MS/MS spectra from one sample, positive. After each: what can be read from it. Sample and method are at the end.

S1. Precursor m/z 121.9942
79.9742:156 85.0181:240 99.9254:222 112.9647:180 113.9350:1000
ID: Likely inorganic or metal-containing ion. tR 3.9 min.

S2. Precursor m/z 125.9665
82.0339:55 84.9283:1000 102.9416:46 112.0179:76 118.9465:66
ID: Likely inorganic or metal-containing ion. tR 5.5 min.

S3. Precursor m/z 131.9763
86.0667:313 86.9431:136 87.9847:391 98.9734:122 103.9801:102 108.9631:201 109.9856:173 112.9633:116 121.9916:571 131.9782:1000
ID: Likely inorganic or metal-containing ion. tR 4.0 min.

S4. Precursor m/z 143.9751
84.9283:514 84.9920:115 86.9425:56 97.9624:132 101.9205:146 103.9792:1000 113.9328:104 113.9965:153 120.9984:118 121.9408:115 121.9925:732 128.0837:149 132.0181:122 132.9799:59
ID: Likely inorganic or metal-containing ion. tR 4.1 min.

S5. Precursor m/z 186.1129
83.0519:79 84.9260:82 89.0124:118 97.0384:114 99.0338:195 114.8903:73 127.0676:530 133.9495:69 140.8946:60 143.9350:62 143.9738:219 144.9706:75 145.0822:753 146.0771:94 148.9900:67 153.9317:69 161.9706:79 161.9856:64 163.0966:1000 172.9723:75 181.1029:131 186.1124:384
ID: Best ion formula, uncertain: C9H16NO3+. This scan alone may not settle the call. Much of the strong signal is not assigned to this ion. tR 3.8 min.

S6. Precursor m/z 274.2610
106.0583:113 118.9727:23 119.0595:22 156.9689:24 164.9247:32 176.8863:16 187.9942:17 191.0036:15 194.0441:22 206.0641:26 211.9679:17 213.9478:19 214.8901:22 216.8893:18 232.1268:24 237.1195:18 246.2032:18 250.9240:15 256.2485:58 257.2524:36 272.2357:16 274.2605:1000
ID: Neutral losses: H2O to 256.2485. tR 4.6 min.

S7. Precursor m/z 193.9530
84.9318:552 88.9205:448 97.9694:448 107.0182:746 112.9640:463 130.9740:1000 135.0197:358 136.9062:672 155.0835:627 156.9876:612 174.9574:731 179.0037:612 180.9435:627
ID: Likely inorganic or metal-containing ion. tR 3.6 min.

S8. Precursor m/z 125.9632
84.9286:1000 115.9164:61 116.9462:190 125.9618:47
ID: Likely inorganic or metal-containing ion. tR 4.9 min.

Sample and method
Acquired on: maXis
Run details: run type: blank
Title: 20200205 FecalKit LCMS Evaluation
Tags: fecal, swabs
